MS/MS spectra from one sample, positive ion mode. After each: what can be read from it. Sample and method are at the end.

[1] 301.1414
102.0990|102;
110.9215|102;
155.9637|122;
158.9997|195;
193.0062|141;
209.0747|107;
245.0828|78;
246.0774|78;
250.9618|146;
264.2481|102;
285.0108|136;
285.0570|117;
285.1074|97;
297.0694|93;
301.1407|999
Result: Ion formula probably C16H22NaO4+. This scan alone may not settle the call. Some main peaks are unassigned, so the spectrum may be mixed. Retention 302 s.

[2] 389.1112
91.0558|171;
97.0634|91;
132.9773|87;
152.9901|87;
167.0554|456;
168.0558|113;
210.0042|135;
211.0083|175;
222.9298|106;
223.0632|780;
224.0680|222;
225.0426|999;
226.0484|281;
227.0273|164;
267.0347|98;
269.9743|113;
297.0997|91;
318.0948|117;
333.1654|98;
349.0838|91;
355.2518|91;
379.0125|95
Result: Ion formula probably C20H16F3N2O3+. This scan alone may not settle the call. (p = 0.84). Retention 307 s.

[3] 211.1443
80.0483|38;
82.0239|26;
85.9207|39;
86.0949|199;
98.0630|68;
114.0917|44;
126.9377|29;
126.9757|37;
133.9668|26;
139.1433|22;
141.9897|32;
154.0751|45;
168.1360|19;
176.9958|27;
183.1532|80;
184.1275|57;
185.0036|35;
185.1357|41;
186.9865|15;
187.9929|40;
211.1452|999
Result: Likely formula C11H18N2O2 ([M+H]+, ion C11H19N2O2+). Retention 322 s.

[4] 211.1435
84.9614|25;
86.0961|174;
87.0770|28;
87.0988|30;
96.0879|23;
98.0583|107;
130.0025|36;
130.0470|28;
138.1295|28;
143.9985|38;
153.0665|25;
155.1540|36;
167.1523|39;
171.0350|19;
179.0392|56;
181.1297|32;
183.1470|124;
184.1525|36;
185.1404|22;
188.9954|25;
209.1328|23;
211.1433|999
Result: Neutral losses: CO2 to 167.1523. Main product ions: 155.1540 C9H19N2+, 153.0665 C7H9N2O2+, 86.0961 C5H12N+. Ion formula C11H19N2O2+; adduct and structure open. Retention 352 s.

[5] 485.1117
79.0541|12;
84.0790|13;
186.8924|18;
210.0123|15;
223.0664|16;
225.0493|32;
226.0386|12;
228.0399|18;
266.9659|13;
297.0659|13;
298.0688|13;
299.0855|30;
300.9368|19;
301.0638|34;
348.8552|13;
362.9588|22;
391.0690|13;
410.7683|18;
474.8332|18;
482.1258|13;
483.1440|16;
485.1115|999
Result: Ion formula probably C23H21F3N2NaO3S+. Another ion of the same compound would help confirm this. (p = 0.76). Retention 357 s.

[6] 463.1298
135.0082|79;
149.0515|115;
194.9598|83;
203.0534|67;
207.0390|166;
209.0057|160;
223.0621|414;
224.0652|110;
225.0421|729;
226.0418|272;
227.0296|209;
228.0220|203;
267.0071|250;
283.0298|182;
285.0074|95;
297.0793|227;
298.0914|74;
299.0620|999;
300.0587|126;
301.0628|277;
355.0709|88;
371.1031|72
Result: Ion formula probably C23H22F3N2O3S+. (p = 0.85). Retention 357 s.

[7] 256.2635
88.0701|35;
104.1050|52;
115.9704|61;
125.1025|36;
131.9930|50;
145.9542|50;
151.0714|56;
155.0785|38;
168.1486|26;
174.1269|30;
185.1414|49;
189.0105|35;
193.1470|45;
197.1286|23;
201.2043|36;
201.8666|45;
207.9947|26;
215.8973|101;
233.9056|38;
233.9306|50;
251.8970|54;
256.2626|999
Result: Ion formula probably C16H34NO+. This scan alone may not settle the call. Retention 368 s.

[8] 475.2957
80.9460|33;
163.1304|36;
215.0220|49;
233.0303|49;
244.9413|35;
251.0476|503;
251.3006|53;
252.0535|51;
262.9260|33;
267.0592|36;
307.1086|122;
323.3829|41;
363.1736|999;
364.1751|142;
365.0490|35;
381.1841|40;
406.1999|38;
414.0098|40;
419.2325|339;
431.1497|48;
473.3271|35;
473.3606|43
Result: Neutral losses: C4H8 to 419.2325. Likely formula C28H43O4P ([M+H]+, ion C28H44O4P+). Likely class: Organic phosphoric acids and derivatives. (p = 0.84). Retention 391 s.
Candidates for C28H43O4P [M+H]+, with the chance of each: 30% bis(2,4-ditert-butylphenyl) hydrogen phosphate, CC(C)(C)c1ccc(OP(=O)(O)Oc2ccc(C(C)(C)C)cc2C(C)(C)C)c(C(C)(C)C)c1; 7% bis(2,6-ditert-butylphenyl) hydrogen phosphate, CC(C)(C)c1cccc(C(C)(C)C)c1OP(=O)(O)Oc1c(C(C)(C)C)cccc1C(C)(C)C; 4% CC(C)(C)CC(C)(C)c1ccc(OP(=O)(O)Oc2ccc(C(C)(C)CC(C)(C)C)cc2)cc1; 3% bis(3,5-ditert-butylphenyl) hydrogen phosphate, CC(C)(C)c1cc(OP(=O)(O)Oc2cc(C(C)(C)C)cc(C(C)(C)C)c2)cc(C(C)(C)C)c1; 56% other

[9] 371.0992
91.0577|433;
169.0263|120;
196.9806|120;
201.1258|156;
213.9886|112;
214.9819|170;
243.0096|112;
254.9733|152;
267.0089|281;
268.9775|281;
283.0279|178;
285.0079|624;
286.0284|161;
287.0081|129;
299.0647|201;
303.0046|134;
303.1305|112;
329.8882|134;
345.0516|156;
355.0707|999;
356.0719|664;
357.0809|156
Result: Likely siloxane background ion. This scan alone may not settle the call. (p = 0.90). Retention 402 s.

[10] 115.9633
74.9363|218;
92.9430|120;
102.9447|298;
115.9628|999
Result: Likely inorganic or metal-containing ion. This scan alone may not settle the call. (p = 0.69). Retention 430 s.

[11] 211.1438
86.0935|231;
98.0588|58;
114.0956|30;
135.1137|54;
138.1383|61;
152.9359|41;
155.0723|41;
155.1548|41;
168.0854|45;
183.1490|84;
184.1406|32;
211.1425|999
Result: Neutral losses: CO to 183.1490. Likely formula C11H18N2O2 ([M+H]+, ion C11H19N2O2+). Retention 438 s.

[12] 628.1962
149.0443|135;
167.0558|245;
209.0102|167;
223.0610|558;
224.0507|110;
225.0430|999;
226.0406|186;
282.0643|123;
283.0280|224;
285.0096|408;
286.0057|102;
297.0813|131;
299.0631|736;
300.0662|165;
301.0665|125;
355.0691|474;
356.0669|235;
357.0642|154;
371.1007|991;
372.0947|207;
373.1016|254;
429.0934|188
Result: Likely siloxane background ion. This scan alone may not settle the call. (p = 0.93). Retention 441 s.

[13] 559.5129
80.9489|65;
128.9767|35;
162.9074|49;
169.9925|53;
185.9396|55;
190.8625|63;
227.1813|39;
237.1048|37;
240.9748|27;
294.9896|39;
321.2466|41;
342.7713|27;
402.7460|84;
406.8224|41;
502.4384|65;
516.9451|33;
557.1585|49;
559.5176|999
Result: Ion formula C34H68N2NaO2+; adduct and structure open. Another ion of the same compound would help confirm this. Retention 445 s.

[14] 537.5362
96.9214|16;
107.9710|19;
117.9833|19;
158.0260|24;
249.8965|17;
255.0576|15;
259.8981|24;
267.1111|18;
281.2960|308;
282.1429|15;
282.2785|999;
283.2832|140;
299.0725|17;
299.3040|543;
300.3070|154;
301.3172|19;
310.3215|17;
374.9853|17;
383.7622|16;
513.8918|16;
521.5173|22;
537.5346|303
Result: Tentatively N-[2-(hexadecanoylamino)ethyl]hexadecanamide, CCCCCCCCCCCCCCCC(=O)NCCNC(=O)CCCCCCCCCCCCCCC or a related isomer (C34H68N2O2, [M+H]+). Likely class: Fatty Acyls. (p = 0.66). Retention 448 s.
Candidates for C34H68N2O2 [M+H]+, with the chance of each: 66% N-[2-(hexadecanoylamino)ethyl]hexadecanamide, CCCCCCCCCCCCCCCC(=O)NCCNC(=O)CCCCCCCCCCCCCCC; 34% other

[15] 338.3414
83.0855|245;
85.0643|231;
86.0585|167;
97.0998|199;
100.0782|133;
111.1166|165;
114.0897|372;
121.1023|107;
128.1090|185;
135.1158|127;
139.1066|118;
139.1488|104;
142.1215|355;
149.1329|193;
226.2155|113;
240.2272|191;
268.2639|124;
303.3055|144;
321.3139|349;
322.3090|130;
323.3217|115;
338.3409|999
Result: Neutral losses: NH3 to 321.3139. Ion formula C22H44NO+; adduct and structure open. Retention 467 s.

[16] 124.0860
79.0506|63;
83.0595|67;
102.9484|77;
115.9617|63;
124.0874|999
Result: Ion formula probably C6H10N3+. This scan alone may not settle the call. Retention 468 s.

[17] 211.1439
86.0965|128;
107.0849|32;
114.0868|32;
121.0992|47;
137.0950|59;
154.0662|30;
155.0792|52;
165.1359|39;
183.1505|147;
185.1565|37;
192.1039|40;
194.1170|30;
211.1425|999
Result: Neutral losses: NH3 to 194.1170. Likely formula C11H18N2O2 ([M+H]+, ion C11H19N2O2+). Retention 471 s.

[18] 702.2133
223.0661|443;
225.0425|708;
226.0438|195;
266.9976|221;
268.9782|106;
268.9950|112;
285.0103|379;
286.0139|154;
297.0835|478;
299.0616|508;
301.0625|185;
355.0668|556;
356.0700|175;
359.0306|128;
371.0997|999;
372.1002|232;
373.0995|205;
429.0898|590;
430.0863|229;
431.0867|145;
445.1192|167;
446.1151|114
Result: Likely siloxane background ion. (p = 0.95). Retention 475 s.

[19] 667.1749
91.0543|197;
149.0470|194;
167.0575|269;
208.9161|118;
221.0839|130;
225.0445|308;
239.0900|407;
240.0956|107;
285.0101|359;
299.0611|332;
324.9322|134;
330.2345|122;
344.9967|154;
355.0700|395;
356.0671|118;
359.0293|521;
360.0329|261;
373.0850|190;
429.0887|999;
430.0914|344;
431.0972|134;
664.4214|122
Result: Likely siloxane background ion. This scan alone may not settle the call. (p = 0.93). Retention 476 s.

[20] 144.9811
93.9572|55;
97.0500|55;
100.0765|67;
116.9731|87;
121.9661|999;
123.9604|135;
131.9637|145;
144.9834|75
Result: Likely inorganic or metal-containing ion. (p = 0.80). Retention 495 s.

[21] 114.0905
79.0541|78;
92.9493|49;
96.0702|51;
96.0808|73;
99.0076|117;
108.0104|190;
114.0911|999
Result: Neutral losses: H2O to 96.0808, H2O + NH3 to 79.0541. Ion formula C6H12NO+; adduct and structure open. This scan alone may not settle the call. Retention 497 s.

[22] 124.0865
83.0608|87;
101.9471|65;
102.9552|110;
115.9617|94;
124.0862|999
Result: Ion formula probably C6H10N3+. This scan alone may not settle the call. Retention 500 s.

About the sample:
Organism listed for the study: Homo sapiens
Mass spectrometer: maXis
Study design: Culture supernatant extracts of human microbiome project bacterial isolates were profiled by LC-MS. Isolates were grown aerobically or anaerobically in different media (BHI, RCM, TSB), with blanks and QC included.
This injection: setting: anaerobic; strain: Bifidobacterium breve HPH0326; medium: reinforced clostridial medium; extract: SPE, 100% methanol elution; method: C18 reverse phase, positive ESI, maXis Impact HD; material: culture supernatant
Title: HMP cultures full set
